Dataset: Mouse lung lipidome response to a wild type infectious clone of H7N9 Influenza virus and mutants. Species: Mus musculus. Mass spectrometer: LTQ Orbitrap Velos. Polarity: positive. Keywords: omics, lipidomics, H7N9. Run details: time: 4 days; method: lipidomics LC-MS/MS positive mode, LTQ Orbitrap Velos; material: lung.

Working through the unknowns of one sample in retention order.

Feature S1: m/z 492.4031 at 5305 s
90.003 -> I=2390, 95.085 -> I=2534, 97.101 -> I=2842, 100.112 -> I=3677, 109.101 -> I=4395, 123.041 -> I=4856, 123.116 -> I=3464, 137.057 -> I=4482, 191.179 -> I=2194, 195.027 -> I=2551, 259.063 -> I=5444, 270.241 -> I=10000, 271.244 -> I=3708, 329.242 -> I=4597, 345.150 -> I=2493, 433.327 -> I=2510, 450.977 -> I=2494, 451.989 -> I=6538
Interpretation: Tentative composition C30H54NO4+.

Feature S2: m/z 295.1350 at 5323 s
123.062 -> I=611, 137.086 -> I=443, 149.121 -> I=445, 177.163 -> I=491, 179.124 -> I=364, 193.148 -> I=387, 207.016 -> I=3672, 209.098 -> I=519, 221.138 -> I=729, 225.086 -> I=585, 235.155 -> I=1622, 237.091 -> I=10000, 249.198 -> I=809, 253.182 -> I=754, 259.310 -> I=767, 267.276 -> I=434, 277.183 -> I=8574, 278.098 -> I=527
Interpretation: Likely siloxane background ion. A better scan would help confirm this.

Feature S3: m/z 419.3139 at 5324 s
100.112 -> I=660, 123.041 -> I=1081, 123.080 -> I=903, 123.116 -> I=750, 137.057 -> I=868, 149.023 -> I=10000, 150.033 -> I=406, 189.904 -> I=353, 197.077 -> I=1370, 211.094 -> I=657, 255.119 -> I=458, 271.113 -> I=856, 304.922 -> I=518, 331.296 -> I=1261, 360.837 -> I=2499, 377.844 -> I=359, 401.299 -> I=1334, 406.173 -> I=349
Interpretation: Tentative composition C26H43O4+. Class: Benzene and substituted derivatives. A better scan would help confirm this.
Fragment ions: 149.023 C8H5O3+; 123.116 C9H15+; 123.080 C8H11O+

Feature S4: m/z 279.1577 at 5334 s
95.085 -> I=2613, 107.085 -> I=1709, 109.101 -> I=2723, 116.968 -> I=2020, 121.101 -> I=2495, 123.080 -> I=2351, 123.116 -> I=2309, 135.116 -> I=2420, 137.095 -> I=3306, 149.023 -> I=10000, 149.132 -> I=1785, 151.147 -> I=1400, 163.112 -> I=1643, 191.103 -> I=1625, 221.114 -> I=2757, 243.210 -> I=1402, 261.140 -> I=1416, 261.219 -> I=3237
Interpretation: C16H23O4+; most likely C16H22O4 as [M+H]+. No structure assigned. Class: Benzene and substituted derivatives.
Fragment ions: 163.112 C11H15O+; 151.147 C11H19+; 149.132 C11H17+; 149.023 C8H5O3+; 137.095 C9H13O+; 135.116 C10H15+; 123.116 C9H15+; 123.080 C8H11O+; 121.101 C9H13+; 109.101 C8H13+; 107.085 C8H11+; 95.085 C7H11+
Possible structures for C16H22O4 [M+H]+ (probability): Dibutyl phthalate, CCCCOC(=O)c1ccccc1C(=O)OCCCC 0.07; Octyl hydrogen phthalate, CCCCCCCCOC(=O)c1ccccc1C(=O)O 0.04; none of these 0.89

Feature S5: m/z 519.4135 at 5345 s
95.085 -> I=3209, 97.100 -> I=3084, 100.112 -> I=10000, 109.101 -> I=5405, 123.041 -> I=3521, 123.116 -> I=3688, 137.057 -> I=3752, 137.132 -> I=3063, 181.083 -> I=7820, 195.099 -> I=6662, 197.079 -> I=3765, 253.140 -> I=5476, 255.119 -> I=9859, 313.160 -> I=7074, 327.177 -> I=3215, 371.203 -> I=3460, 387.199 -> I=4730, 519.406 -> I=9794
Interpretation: Tentative composition C31H55N2O4+. A better scan would help confirm this.

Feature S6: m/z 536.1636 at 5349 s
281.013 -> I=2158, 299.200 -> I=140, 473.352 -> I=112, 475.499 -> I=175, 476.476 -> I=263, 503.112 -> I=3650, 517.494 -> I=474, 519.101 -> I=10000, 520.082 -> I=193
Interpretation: Likely siloxane background ion. A better scan would help confirm this.

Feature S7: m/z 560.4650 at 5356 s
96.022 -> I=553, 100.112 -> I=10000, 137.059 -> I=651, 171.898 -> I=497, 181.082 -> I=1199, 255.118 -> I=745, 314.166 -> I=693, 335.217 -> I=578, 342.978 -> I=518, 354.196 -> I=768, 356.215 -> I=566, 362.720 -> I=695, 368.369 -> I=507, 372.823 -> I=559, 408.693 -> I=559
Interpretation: Tentative composition C35H62NO4+.
Fragment ions: 137.059 C8H9O2+; 100.112 C6H14N+

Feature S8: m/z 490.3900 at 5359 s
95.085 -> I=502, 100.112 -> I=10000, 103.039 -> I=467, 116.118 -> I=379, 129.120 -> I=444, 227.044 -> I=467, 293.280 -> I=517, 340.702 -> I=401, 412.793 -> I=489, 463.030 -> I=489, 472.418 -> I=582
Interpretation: Small ions: 100.112 C6H14N+, 95.085 C7H11+. Tentative formulas, best first: C27H56NO4S+ 0.33.

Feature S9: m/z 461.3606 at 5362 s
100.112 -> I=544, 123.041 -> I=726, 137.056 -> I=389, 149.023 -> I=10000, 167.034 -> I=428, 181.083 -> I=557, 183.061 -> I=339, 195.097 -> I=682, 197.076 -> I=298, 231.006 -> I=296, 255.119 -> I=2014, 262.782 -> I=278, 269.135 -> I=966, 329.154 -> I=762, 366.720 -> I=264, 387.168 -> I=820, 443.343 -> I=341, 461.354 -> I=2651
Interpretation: C29H49O4+; most likely C29H48O4 as [M+H]+. No structure assigned. A better scan would help confirm this.
Fragment ions: 167.034 C8H7O4+; 149.023 C8H5O3+
Possible structures for C29H48O4 [M+H]+ (probability): 1-O-decyl 2-O-undecyl benzene-1,2-dicarboxylate, CCCCCCCCCCCOC(=O)c1ccccc1C(=O)OCCCCCCCCCC 0.13; 2-henicosoxycarbonylbenzoic acid, CCCCCCCCCCCCCCCCCCCCCOC(=O)c1ccccc1C(=O)O 0.08; none of these 0.79

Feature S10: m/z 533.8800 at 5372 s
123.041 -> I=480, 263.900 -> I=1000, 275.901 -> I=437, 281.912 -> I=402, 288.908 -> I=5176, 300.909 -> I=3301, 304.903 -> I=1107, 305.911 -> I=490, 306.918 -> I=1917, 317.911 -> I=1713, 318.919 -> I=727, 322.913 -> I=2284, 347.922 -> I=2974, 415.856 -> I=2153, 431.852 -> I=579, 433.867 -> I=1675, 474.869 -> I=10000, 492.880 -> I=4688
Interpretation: Likely inorganic or metal-containing ion.

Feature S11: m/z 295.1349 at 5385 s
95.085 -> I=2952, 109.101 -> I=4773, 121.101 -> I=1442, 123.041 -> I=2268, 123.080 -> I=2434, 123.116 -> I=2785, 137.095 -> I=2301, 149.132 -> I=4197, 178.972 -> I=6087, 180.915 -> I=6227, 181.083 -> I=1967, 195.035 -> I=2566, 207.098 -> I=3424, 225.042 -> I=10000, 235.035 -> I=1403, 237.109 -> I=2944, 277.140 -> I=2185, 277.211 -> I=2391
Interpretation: Likely siloxane background ion. A better scan would help confirm this.

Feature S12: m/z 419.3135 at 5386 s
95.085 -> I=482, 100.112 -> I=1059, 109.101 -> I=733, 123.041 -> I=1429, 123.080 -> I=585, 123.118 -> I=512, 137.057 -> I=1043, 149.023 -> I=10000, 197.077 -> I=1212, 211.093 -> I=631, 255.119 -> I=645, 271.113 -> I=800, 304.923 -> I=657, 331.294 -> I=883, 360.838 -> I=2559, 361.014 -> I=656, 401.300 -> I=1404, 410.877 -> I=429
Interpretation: [M+H]+ of C26H42O4; a weak lead is Diisononyl phthalate, CC(C)CCCCCCOC(=O)c1ccccc1C(=O)OCCCCCCC(C)C or something close to it.
Fragment ions: 149.023 C8H5O3+; 123.080 C8H11O+; 109.101 C8H13+; 95.085 C7H11+
Possible structures for C26H42O4 [M+H]+ (probability): Diisononyl phthalate, CC(C)CCCCCCOC(=O)c1ccccc1C(=O)OCCCCCCC(C)C 0.50; none of these 0.50

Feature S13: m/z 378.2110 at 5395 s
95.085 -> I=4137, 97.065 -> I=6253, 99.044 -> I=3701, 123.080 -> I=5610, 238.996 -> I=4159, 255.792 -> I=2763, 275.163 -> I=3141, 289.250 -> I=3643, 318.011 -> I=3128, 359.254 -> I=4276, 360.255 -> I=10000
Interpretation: Tentative composition C17H32NO8+. The call may need more than this one scan.
